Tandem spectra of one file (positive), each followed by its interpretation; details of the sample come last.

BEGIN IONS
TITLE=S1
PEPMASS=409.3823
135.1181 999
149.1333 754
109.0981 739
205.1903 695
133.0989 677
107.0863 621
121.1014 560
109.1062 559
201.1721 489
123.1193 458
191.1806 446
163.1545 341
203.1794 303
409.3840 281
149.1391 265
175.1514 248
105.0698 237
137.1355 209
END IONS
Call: The ion is C30H49+. Much of the strong signal is not assigned to this ion. Elutes at 5.0 min. CE 20.

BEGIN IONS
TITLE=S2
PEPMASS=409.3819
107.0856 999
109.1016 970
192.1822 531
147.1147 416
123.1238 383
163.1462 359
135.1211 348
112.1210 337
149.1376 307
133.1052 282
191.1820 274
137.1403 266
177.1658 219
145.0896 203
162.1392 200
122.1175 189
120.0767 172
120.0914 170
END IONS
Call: Best ion formula, uncertain: C30H49+. Much of the strong signal is not assigned to this ion. Elutes at 5.0 min. CE 20.

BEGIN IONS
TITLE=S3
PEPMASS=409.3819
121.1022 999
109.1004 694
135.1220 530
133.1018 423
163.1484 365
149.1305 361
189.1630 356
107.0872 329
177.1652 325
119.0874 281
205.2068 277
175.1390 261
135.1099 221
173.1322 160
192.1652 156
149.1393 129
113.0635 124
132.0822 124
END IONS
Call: The ion is C30H49+. A better scan would help confirm this. Elutes at 5.0 min. CE 20.
Peaks: 109.1004: C8H13+; 121.1022: C9H13+; 133.1018: C10H13+; 163.1484: C12H19+; 173.1322: C13H17+; 177.1652: C13H21+; 189.1630: C14H21+

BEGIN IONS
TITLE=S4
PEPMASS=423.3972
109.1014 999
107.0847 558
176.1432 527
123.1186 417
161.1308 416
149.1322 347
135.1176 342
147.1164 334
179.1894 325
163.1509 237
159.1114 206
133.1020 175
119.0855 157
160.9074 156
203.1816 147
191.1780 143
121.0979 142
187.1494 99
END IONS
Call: Best ion formula, uncertain: C31H51+. A better scan would help confirm this. Elutes at 5.1 min. CE 20.
Peaks: 107.0847: C8H11+; 109.1014: C8H13+; 119.0855: C9H11+; 133.1020: C10H13+; 135.1176: C10H15+; 147.1164: C11H15+; 149.1322: C11H17+; 187.1494: C14H19+; 191.1780: C14H23+
Chance of each structure for C31H50 [M+H]+: C=CC12CCC3C(C)(C)CCCC3(C)C1CCC1C3(C)CCC(C(=C)C)C3CCC12C 11%; C=CC12CCC(C(=C)C)C1CCC1(C)C2CCC2C3(C)CCCC(C)(C)C3CCC21C 10%; C=CC(=C)C1CCC2(C)C1CCC1(C)C2CCC2C3(C)CCCC(C)(C)C3CCC21C 8%; not listed 71%

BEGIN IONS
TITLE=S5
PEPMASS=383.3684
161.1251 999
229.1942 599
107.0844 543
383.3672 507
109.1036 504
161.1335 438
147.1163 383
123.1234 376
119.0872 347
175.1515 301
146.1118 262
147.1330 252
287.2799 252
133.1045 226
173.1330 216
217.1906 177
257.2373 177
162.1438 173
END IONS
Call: Best ion formula, uncertain: C28H47+. A better scan would help confirm this. Much of the strong signal is not assigned to this ion. Elutes at 5.1 min. CE 20.

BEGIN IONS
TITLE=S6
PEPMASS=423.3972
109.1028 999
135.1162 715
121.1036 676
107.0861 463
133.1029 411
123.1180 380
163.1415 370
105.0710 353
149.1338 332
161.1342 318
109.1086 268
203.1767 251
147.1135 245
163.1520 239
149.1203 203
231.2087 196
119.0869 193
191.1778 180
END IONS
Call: Best ion formula, uncertain: C31H51+. A better scan would help confirm this. Much of the strong signal is not assigned to this ion. Elutes at 5.1 min. CE 20.

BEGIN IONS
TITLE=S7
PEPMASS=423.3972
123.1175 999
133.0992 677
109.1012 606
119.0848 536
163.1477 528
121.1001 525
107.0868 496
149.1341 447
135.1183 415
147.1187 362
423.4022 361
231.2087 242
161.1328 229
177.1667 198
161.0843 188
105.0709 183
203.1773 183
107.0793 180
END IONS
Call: Best ion formula, uncertain: C31H51+. A better scan would help confirm this. Elutes at 5.1 min. CE 20.
Peaks: 105.0709: C8H9+; 107.0868: C8H11+; 109.1012: C8H13+; 119.0848: C9H11+; 121.1001: C9H13+; 123.1175: C9H15+; 161.1328: C12H17+; 163.1477: C12H19+; 423.4022: precursor
Chance of each structure for C31H50 [M+H]+: C=CC12CCC3C(C)(C)CCCC3(C)C1CCC1C3(C)CCC(C(=C)C)C3CCC12C 11%; C=CC12CCC(C(=C)C)C1CCC1(C)C2CCC2C3(C)CCCC(C)(C)C3CCC21C 10%; C=CC(=C)C1CCC2(C)C1CCC1(C)C2CCC2C3(C)CCCC(C)(C)C3CCC21C 8%; not listed 71%

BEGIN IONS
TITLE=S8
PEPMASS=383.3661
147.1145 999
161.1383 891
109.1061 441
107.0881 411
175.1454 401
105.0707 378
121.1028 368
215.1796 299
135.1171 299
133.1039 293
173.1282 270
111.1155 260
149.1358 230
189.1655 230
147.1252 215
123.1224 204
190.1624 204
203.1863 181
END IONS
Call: Best ion formula, uncertain: C28H47+. Much of the strong signal is not assigned to this ion. Elutes at 5.1 min. CE 20.

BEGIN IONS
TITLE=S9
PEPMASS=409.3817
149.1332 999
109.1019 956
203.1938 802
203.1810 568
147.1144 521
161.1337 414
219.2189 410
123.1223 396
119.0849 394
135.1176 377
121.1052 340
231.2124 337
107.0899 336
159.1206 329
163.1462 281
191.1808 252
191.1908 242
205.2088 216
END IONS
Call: Best ion formula, uncertain: C30H49+. Much of the strong signal is not assigned to this ion. Elutes at 5.1 min. CE 20.

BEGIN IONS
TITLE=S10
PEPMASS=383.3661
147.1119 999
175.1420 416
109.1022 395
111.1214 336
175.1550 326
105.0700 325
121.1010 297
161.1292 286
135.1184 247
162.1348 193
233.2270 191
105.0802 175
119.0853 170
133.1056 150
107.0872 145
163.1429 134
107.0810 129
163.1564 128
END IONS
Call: Best ion formula, uncertain: C28H47+. Much of the strong signal is not assigned to this ion. Elutes at 5.1 min. CE 20.

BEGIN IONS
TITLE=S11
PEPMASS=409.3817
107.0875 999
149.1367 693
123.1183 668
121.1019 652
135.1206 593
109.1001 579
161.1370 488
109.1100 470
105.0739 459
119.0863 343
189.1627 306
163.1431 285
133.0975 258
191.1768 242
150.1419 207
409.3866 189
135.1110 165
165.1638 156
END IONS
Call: Best ion formula, uncertain: C30H49+. Much of the strong signal is not assigned to this ion. Elutes at 5.1 min. CE 20.

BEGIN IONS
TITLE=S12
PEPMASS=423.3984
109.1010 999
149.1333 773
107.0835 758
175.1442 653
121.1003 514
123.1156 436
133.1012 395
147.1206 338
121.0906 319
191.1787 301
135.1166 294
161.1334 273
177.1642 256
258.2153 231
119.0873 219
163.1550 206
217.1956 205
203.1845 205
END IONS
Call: Best ion formula, uncertain: C31H51+. A better scan would help confirm this. Elutes at 5.1 min. CE 20.

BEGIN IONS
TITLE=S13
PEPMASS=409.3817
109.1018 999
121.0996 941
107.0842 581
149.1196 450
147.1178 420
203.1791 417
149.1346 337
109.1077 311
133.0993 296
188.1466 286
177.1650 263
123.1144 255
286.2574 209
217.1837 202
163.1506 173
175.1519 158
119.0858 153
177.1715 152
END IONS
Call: The ion is C30H49+. A better scan would help confirm this. Much of the strong signal is not assigned to this ion. Elutes at 5.1 min. CE 20.

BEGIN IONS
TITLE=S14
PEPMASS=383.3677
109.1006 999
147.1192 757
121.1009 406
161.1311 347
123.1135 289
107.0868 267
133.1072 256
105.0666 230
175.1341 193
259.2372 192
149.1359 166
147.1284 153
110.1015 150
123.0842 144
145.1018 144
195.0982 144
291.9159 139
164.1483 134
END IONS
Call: Best ion formula, uncertain: C28H47+. Much of the strong signal is not assigned to this ion. Elutes at 5.1 min. CE 20.

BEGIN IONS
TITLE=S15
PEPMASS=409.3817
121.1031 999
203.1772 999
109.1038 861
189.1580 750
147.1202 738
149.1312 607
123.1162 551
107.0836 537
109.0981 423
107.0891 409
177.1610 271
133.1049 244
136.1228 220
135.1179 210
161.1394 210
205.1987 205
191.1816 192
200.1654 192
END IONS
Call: The ion is C30H49+. Much of the strong signal is not assigned to this ion. Elutes at 5.1 min. CE 20.

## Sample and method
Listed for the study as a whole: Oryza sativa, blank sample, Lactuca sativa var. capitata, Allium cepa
Instrument: Waters Xevo G2 Q-Tof
Sample: organism: Oryza glumipatula; biomaterial provider: National BioResource Project; tissue: caryopsis
Dataset: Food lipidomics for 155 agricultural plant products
